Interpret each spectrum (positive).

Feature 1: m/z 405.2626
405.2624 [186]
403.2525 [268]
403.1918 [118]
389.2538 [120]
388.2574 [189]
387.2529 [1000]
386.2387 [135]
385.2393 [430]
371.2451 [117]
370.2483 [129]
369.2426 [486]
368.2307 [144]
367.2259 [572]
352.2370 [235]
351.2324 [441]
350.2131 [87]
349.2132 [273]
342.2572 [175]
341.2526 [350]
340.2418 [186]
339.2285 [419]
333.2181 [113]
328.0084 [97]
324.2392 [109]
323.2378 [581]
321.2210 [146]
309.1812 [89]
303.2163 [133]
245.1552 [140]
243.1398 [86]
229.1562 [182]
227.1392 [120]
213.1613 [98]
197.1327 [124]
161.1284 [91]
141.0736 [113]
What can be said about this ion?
Composition C24H37O5+; not identified further. Retention time: 3.1 min.

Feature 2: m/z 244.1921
229.1404 [101]
227.1864 [147]
227.1691 [97]
226.2348 [78]
226.1800 [1000] (C13H24NO2+ (H2O lost))
226.1058 [47]
202.0958 [116]
201.0230 [93]
198.1820 [112]
181.1653 [50]
163.9632 [140]
163.1480 [47] (C12H19+ (CH7NO3 lost))
149.1304 [89]
139.9955 [66]
95.0838 [85]
83.0875 [112]
Which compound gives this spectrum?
[M+H]+ of C13H25NO3; probably N-Undecanoylglycine, CCCCCCCCCCC(=O)NCC(=O)O or a near isomer. This scan alone may not settle the call. Retention time: 3.1 min.
Possible structures for C13H25NO3 [M+H]+ (probability): N-Undecanoylglycine, CCCCCCCCCCC(=O)NCC(=O)O: 0.75 | other: 0.25

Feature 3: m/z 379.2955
379.2953 [622] (C22H39N2O3+ (precursor))
363.2882 [38]
362.2867 [259]
362.2232 [41]
361.2848 [1000] (C22H37N2O2+ (H2O lost))
355.1976 [34]
351.1746 [33]
345.2862 [36]
345.2627 [31]
344.2572 [179] (C22H34NO2+ (H2O + NH3 lost))
329.1683 [34]
290.2163 [36]
274.1860 [72]
273.1818 [104]
255.1672 [70]
217.1889 [30]
190.1292 [30]
187.1151 [42]
161.0608 [48]
Best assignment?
Tentative composition C22H39N2O3+. Retention time: 3.2 min.

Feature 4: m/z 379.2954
379.2943 [243] (C22H39N2O3+ (precursor))
377.1833 [37]
362.2976 [130]
362.2649 [47]
361.2834 [1000] (C22H37N2O2+ (H2O lost))
359.2430 [44]
345.1722 [35]
344.2589 [177] (C22H34NO2+ (H2O + NH3 lost))
342.0892 [34]
337.1430 [35]
326.2600 [38]
326.1015 [45]
320.1061 [45]
301.1783 [44]
281.1954 [35]
274.1874 [34]
262.2182 [48]
237.1555 [37]
227.1913 [57]
227.0971 [48]
221.1084 [40]
211.1525 [48]
206.1217 [51]
199.1038 [35]
195.1107 [37]
190.0924 [40]
183.1030 [35]
177.1287 [34]
173.0642 [50]
166.0755 [51]
163.0828 [38]
161.0951 [37]
142.0708 [42]
115.0868 [42] (C5H11N2O+)
93.0700 [38]
81.0688 [40]
Annotation?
C22H39N2O3+; most likely C22H38N2O3 as [M+H]+. No structure assigned. Retention time: 3.3 min.

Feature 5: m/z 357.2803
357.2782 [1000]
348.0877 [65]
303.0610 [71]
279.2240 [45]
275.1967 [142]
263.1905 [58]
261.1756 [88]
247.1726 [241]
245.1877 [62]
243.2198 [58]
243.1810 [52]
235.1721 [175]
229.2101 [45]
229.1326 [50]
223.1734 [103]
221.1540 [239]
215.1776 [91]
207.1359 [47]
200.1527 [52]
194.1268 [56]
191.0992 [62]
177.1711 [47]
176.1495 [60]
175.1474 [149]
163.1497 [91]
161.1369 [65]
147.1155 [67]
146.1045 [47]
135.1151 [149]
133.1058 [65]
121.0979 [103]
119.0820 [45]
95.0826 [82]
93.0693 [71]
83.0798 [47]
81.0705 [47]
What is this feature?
Composition C24H37O2+; not identified further. This scan alone may not settle the call. Retention time: 3.3 min.

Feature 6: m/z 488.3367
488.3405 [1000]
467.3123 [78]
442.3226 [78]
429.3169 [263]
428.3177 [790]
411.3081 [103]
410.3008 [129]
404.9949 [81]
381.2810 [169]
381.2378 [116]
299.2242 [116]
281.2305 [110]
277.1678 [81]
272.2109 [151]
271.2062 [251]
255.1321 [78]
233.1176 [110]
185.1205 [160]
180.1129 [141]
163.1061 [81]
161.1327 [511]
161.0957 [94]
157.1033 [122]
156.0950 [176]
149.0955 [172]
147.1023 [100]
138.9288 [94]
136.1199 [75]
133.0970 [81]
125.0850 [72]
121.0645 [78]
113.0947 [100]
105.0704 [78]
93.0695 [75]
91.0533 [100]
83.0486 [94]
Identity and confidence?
By mass alone: 163.1061 C6H15N2O3+, 161.1327 C12H17+, 105.0704 C8H9+, 93.0695 C7H9+, 91.0533 C7H7+. No confident formula. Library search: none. Retention time: 3.3 min.

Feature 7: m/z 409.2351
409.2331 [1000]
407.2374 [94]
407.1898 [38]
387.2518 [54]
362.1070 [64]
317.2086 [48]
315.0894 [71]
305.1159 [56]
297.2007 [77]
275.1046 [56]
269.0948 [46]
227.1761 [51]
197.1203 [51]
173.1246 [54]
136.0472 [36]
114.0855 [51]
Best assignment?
Composition C24H34NaO4+; not identified further. Another ion of the same compound would help confirm this. Retention time: 3.6 min.

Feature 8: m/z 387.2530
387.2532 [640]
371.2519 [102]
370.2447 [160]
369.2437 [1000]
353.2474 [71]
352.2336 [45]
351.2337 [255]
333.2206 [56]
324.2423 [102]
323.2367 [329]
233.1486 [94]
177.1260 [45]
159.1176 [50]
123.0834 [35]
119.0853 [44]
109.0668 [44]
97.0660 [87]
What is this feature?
Composition C24H35O4+; not identified further. This scan alone may not settle the call. Retention time: 3.7 min.

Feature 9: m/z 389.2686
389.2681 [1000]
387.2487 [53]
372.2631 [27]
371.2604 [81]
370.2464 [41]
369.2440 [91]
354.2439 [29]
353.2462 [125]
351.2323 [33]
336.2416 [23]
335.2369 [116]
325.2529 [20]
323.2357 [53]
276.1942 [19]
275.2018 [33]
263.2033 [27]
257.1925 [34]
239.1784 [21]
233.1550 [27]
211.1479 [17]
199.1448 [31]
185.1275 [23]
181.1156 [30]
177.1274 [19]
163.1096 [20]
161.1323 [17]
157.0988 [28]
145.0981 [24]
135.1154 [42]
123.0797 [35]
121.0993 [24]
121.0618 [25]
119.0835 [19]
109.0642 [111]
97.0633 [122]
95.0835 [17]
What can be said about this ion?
Composition C24H37O4+; not identified further. This scan alone may not settle the call. Retention time: 3.7 min.

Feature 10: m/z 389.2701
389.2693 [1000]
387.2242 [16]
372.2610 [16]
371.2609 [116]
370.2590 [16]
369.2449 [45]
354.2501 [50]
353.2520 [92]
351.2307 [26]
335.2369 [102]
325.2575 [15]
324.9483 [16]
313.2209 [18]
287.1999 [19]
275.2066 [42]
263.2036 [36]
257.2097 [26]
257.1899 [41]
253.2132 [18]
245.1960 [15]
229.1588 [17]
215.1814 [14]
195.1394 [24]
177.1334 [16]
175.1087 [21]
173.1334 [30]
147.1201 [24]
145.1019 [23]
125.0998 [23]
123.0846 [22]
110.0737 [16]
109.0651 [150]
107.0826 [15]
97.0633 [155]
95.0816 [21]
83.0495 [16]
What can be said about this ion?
Composition C24H37O4+; not identified further. This scan alone may not settle the call. Retention time: 3.7 min.

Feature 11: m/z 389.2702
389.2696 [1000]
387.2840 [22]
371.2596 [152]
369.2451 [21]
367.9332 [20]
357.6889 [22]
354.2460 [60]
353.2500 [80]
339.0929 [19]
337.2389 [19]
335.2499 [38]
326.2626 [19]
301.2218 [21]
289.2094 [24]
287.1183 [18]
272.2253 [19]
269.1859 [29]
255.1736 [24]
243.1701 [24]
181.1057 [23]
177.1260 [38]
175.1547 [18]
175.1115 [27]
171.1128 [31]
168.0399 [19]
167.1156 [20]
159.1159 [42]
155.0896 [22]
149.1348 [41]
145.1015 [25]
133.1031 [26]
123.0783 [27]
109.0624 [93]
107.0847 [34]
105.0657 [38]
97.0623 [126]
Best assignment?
Composition C24H37O4+; not identified further. This scan alone may not settle the call. Retention time: 3.7 min.

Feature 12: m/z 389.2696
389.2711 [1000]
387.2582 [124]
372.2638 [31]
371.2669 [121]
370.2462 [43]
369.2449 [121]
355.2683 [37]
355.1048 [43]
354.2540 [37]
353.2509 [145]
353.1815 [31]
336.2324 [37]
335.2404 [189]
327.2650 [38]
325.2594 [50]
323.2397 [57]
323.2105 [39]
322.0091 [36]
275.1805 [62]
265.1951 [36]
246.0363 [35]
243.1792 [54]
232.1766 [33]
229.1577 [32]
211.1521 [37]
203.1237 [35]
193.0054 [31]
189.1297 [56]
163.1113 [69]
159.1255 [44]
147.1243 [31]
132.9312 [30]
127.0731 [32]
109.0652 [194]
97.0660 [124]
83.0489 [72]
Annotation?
By mass alone: 147.1243 C5H15N4O+, 109.0652 C7H9O+. No confident formula. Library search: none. Retention time: 3.7 min.

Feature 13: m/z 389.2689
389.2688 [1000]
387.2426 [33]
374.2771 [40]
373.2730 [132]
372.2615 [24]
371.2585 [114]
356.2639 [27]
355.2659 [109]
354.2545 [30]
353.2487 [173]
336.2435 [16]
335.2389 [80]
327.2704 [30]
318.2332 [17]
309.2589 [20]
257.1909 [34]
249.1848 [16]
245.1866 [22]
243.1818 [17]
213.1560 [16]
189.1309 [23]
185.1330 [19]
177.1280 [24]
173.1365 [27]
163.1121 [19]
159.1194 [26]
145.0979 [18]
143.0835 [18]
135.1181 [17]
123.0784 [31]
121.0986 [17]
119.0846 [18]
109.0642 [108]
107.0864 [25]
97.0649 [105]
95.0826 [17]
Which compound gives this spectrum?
Composition C24H37O4+; not identified further. This scan alone may not settle the call. Retention time: 3.7 min.

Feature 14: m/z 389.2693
389.2693 [1000] (C24H37O4+ (precursor))
373.2756 [32]
372.2578 [26]
371.2598 [141]
355.2650 [45]
354.2523 [43]
353.2484 [199] (C24H33O2+ (2 H2O lost))
337.2516 [22]
336.2454 [20]
335.2376 [90] (C24H31O+ (3 H2O lost))
327.2672 [19] (C23H35O+ (CH2O3 lost))
326.2565 [14]
325.2553 [55]
307.2422 [16] (C23H31+ (CH6O4 lost))
275.2004 [15] (C18H27O2+)
257.1902 [36] (C18H25O+)
249.1848 [16] (C16H25O2+)
231.1764 [19]
229.1576 [21] (C16H21O+)
185.1310 [14] (C14H17+)
177.1257 [13] (C12H17O+)
161.1321 [17] (C12H17+)
161.0972 [14]
159.1167 [18] (C12H15+)
157.1027 [15]
147.1152 [23]
133.1010 [17] (C10H13+)
123.0814 [17]
121.0997 [19] (C9H13+)
121.0638 [13] (C8H9O+)
119.0869 [12]
109.0641 [136] (C7H9O+)
107.0843 [14] (C8H11+)
105.0691 [13] (C8H9+)
97.0642 [105] (C6H9O+)
79.0535 [19] (C6H7+)
Identity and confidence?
Tentatively 12beta-Hydroxy-3-oxochol-4-en-24-oic Acid, CC(CCC(=O)O)C1CCC2C3CCC4=CC(=O)CCC4(C)C3CC(O)C12C or a related isomer (C24H36O4, [M+H]+). Class: Steroids and steroid derivatives. Retention time: 3.7 min.
Possible structures for C24H36O4 [M+H]+ (probability): 12beta-Hydroxy-3-oxochol-4-en-24-oic Acid, CC(CCC(=O)O)C1CCC2C3CCC4=CC(=O)CCC4(C)C3CC(O)C12C: 0.34 | 6beta-Hydroxy-3-oxochol-4-en-24-oic Acid, CC(CCC(=O)O)C1CCC2C3CC(O)C4=CC(=O)CCC4(C)C3CCC12C: 0.05 | other: 0.61

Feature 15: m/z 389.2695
389.2701 [1000] (C24H37O4+ (precursor))
373.2711 [16]
372.2621 [31]
371.2578 [134] (C24H35O3+ (H2O lost))
355.2586 [23]
354.2533 [50]
353.2489 [177]
336.2385 [18]
335.2376 [84] (C24H31O+ (3 H2O lost))
327.2639 [13]
326.2584 [15]
325.2529 [49] (C23H33O+ (CH2O2 + H2O lost))
317.2279 [14]
307.2438 [15]
275.2030 [18]
263.1989 [11] (C17H27O2+)
258.1942 [12]
257.1931 [16]
245.1901 [13] (C17H25O+)
243.1740 [23] (C17H23O+)
229.1613 [17]
213.1620 [12] (C16H21+)
211.1471 [14] (C16H19+)
177.1277 [29] (C12H17O+)
159.1141 [12]
147.1157 [16] (C11H15+)
145.1014 [12] (C11H13+)
133.1016 [13] (C10H13+)
123.0804 [41] (C8H11O+)
109.0645 [142] (C7H9O+)
107.0851 [13] (C8H11+)
98.0671 [11]
97.0643 [112] (C6H9O+)
95.0841 [11] (C7H11+)
81.0687 [11] (C6H9+)
79.0528 [11]
Annotation?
Composition C24H37O4+; not identified further. Class: Steroids and steroid derivatives. Retention time: 3.7 min.

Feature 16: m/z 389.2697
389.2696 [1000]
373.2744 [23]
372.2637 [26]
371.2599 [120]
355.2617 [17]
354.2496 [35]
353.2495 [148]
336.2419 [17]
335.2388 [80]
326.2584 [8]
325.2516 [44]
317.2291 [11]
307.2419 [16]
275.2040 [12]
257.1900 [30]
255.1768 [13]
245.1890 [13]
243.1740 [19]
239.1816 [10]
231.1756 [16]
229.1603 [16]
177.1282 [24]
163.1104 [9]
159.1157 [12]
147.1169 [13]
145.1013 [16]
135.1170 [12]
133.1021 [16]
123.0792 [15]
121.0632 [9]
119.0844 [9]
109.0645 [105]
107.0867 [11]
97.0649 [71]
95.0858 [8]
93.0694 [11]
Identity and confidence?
Composition C24H37O4+; not identified further. Retention time: 3.8 min.

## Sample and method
Source: Homo sapiens
MS platform: maXis
Study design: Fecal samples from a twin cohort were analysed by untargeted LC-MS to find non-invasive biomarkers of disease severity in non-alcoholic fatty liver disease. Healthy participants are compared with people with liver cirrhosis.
Extract: methanol-water (1:1)
Material: feces
Clinical group: healthy
Method: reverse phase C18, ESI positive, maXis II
Data set: twin study
Tags: fecal, NAFLD, twins
MassIVE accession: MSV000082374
